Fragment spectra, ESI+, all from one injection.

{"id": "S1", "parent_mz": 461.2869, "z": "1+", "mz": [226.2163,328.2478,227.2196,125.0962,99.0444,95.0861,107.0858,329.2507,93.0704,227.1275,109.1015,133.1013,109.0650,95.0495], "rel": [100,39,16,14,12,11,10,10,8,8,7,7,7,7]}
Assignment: Fragments with one fitting formula: 133.1013 C10H13+, 125.0962 C8H13O+, 109.1015 C8H13+, 109.0650 C7H9O+, 107.0858 C8H11+, 99.0444 C5H7O2+, 95.0861 C7H11+, 95.0495 C6H7O+, 93.0704 C7H9+. Eluted at 4.2 min.

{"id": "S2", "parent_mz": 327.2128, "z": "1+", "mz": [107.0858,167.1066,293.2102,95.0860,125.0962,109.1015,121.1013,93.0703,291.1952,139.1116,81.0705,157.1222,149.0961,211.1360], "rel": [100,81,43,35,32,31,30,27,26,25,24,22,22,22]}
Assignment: Fragments with one fitting formula: 157.1222 C9H17O2+, 125.0962 C8H13O+, 121.1013 C9H13+, 109.1015 C8H13+, 107.0858 C8H11+, 95.0860 C7H11+, 93.0703 C7H9+, 81.0705 C6H9+. Eluted at 4.2 min.

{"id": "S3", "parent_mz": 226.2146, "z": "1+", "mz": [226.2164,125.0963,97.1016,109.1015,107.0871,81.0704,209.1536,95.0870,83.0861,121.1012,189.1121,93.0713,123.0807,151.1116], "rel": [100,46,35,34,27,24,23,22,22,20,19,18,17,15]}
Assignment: Unassigned. Eluted at 4.3 min.

{"id": "S4", "parent_mz": 425.2537, "z": "1+", "mz": [425.2555,357.0966,205.0493,149.0596,367.2563,123.0441,200.0528,125.0961,95.0860,99.0444,107.0859,275.1274,227.1276,109.1014], "rel": [100,87,86,46,42,40,40,38,37,33,31,28,25,25], "ann": ["precursor","","C11H9O4+","C9H9O2+","","C7H7O2+","","C8H13O+","C7H11+","C5H7O2+","C8H11+","","C12H19O4+","C8H13+"]}
Assignment: Best ion formula, uncertain: C23H37O7+. Another ion of the same compound would help confirm this. Confidence 0.63. Eluted at 4.2 min.

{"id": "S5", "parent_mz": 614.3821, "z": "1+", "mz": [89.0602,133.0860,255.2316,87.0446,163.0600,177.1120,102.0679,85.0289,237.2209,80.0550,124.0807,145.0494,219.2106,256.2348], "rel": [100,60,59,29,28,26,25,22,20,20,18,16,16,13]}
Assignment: Formula candidates: C32H57NO8P+, score 0.29. Fragments with one fitting formula: 133.0860 C6H13O3+, 89.0602 C4H9O2+, 87.0446 C4H7O2+, 85.0289 C4H5O2+. Eluted at 4.1 min.

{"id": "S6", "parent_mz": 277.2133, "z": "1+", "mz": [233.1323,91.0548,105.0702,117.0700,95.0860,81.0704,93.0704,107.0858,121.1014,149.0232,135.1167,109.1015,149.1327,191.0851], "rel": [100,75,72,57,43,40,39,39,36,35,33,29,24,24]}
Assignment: Fragments with one fitting formula: 109.1015 C8H13+, 95.0860 C7H11+, 81.0704 C6H9+. Eluted at 4.3 min.

{"id": "S7", "parent_mz": 282.2040, "z": "1+", "mz": [282.2036,107.0495,76.0399,95.0860,99.0445,81.0704,109.1014,121.1014,107.0858,135.1167,265.1794,123.0808,93.0704,83.0860], "rel": [100,24,15,8,6,6,6,5,5,5,4,4,4,4], "ann": ["precursor","C7H7O+","C2H6NO2+","C7H11+","C5H7O2+","C6H9+","C8H13+","C9H13+","C8H11+","C10H15+","","C8H11O+","C7H9+","C6H11+"]}
Assignment: Likely N,N-bis(2-hydroxyethyl)decanamide, CCCCCCCCCC(=O)N(CCO)CCO (C14H29NO3, [M+Na]+). Another ion of the same compound would help confirm this. Confidence 0.72. Eluted at 4.2 min.

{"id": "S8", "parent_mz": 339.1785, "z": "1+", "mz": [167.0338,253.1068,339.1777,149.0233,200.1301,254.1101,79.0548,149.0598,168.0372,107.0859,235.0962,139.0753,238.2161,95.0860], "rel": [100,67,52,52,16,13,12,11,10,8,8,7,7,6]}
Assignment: Formula candidates: C18H27O6+, score 0.13. Fragments with one fitting formula: 107.0859 C8H11+, 95.0860 C7H11+, 79.0548 C6H7+. Eluted at 4.3 min.

{"id": "S9", "parent_mz": 579.3522, "z": "1+", "mz": [579.3517,125.0962,89.0603,463.2665,437.2513,133.0861,107.0859,97.0652,521.3101,99.0444,387.2376,363.2151,95.0495,81.0705], "rel": [100,16,14,13,10,9,8,8,8,7,7,7,7,6], "ann": ["precursor","C8H13O+","","","","","C8H11+","C6H9O+","C29H45O8+","C5H7O2+","C20H35O7+","C21H31O5+","C6H7O+","C6H9+"]}
Assignment: Best ion formula, uncertain: C32H51O9+. This scan alone may not settle the call. Confidence 0.80. Eluted at 4.2 min.

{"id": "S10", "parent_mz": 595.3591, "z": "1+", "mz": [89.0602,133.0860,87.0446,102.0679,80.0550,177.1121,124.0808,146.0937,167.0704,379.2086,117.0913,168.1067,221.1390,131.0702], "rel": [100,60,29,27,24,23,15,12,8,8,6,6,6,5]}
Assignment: Formula candidates: C31H51N2O9+, score 0.29; C34H52NaO7+, score 0.11. Fragments with one fitting formula: 133.0860 C6H13O3+, 131.0702 C6H11O3+, 117.0913 C6H13O2+, 89.0602 C4H9O2+, 87.0446 C4H7O2+. Eluted at 4.1 min.

{"id": "S11", "parent_mz": 506.2962, "z": "1+", "mz": [227.1276,245.1379,125.0978,471.2584,189.1120,453.2481,283.1587,107.0858,191.1093,163.1117,97.1016,181.1221,301.1701,121.1028], "rel": [100,69,49,40,34,26,26,23,22,22,21,20,19,18], "ann": ["C12H19O4+","C12H21O5+","","C24H39O9+","C9H17O4+","C24H37O8+","","C8H11+","","C11H15O+","C7H13+","C11H17O2+","",""]}
Assignment: Best ion formula, uncertain: C24H44NO10+. Confidence 0.88. Eluted at 4.1 min.

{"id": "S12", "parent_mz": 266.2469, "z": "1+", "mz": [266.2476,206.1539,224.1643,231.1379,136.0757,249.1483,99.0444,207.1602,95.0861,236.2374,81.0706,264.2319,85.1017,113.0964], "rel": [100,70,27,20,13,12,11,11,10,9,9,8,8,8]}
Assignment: Mass differences fit CH2O to 236.2374. Fragments with one fitting formula: 113.0964 C7H13O+, 95.0861 C7H11+, 85.1017 C6H13+, 81.0706 C6H9+. Eluted at 4.4 min.

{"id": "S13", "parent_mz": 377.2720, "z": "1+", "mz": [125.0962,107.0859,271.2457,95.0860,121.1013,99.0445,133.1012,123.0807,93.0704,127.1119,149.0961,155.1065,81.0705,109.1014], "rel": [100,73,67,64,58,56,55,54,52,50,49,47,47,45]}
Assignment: Formula candidates: C20H41O4S+, score 0.85. The first would be C20H40O4S as [M+H]+. Under C20H41O4S+: peaks explained: 271.2457 C17H35S+, 155.1065 C9H15O2+, 149.0961 C10H13O+, 133.1012 C10H13+, 127.1119 C8H15O+, 125.0962 C8H13O+, 123.0807 C8H11O+, 121.1013 C9H13+, 109.1014 C8H13+, 107.0859 C8H11+, 99.0445 C5H7O2+, 95.0860 C7H11+, 93.0704 C7H9+, 81.0705 C6H9+. Eluted at 4.3 min.

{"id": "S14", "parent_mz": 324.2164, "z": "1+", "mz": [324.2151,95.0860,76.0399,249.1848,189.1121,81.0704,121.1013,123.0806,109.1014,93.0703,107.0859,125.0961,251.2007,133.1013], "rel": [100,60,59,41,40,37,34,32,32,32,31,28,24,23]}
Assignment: Formula candidates: C18H30NO4+, score 0.80. Under C18H30NO4+: main product ions: 251.2007 C16H27O2+, 249.1848 C16H25O2+, 189.1121 C9H17O4+, 133.1013 C10H13+, 125.0961 C8H13O+, 123.0806 C8H11O+, 121.1013 C9H13+, 109.1014 C8H13+, 107.0859 C8H11+, 95.0860 C7H11+, 93.0703 C7H9+, 81.0704 C6H9+, 76.0399 C2H6NO2+. Mass differences fit C2H5NO2 to 249.1848. Eluted at 4.1 min.

{"id": "S15", "parent_mz": 364.2100, "z": "1+", "mz": [364.2094,280.1519,95.0860,99.0445,289.1772,107.0870,93.0703,109.1016,125.0962,133.1012,81.0705,121.1013,167.0703,135.1169], "rel": [100,13,5,5,4,4,4,3,3,3,3,3,3,3], "ann": ["precursor","C13H23NNaO4+","C7H11+","C5H7O2+","C16H26NaO3+","","C7H9+","C8H13+","C8H13O+","C10H13+","C6H9+","C9H13+","C9H11O3+","C10H15+"]}
Assignment: Best ion formula, uncertain: C18H31NNaO5+. Another ion of the same compound would help confirm this. Confidence 0.64. Eluted at 4.1 min.

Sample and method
Organism or sample type: Homo sapiens
Mass spectrometer: Q Exactive
Preparation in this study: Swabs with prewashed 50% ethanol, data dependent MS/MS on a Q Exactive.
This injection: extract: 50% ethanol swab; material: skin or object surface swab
Data set: MS Group 4 Person 4.1 through 4.4
